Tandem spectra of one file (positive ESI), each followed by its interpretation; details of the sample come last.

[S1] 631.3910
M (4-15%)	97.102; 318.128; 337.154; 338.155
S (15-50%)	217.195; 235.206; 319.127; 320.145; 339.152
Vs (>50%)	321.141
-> Small ions: 97.102 C7H13+. Observed at 66.8 min.

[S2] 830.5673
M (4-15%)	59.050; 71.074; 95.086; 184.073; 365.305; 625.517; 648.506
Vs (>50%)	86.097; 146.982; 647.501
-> Likely formula C46H82NO8P ([M+Na]+, ion C46H82NNaO8P+). Class: Glycerophospholipids. Observed at 67.1 min.
Assigned peaks: 59.050: C3H7O+ | 86.097: C5H12N+ | 95.086: C7H11+ | 146.982: C2H5NaO4P+ | 365.305: C21H42NaO3+

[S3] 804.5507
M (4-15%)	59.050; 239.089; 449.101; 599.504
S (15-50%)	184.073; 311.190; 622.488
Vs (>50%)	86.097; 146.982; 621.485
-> Likely formula C44H80NO8P ([M+Na]+, ion C44H80NNaO8P+). Observed at 66.8 min.
Assigned peaks: 59.050: C3H7O+ | 86.097: C5H12N+ | 146.982: C2H5NaO4P+ | 239.089: C10H16NaO5+ | 311.190: C20H25NO2+•

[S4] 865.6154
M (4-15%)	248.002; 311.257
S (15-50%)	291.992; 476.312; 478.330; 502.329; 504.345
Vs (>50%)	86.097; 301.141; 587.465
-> Small ions: 86.097 C5H12N+. Observed at 66.8 min.

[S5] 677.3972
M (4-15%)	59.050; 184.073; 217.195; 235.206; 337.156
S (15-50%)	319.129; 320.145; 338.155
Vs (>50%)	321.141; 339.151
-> No confident match or formula. Observed at 66.8 min.

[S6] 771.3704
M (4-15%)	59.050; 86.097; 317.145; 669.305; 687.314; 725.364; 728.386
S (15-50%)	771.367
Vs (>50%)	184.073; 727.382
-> Losses from the precursor: CO2 to 727.382. Small ions: 86.097 C5H12N+, 59.050 C3H7O+. Observed at 66.6 min.

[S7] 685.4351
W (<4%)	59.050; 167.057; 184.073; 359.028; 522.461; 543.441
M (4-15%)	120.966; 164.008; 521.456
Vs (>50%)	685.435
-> Small ions: 167.057 C6H7N4O2+, 59.050 C3H7O+. Observed at 66.7 min.

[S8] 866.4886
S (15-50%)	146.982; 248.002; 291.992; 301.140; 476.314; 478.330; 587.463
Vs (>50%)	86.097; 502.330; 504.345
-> Small ions: 86.097 C5H12N+. Observed at 67.1 min.

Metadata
Source: Bathymodiolus azoricus
MS platform: Q Exactive
Preparation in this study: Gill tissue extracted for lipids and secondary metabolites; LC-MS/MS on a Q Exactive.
This injection: material: gill tissue
Study: Bathymodiolus comp
Repository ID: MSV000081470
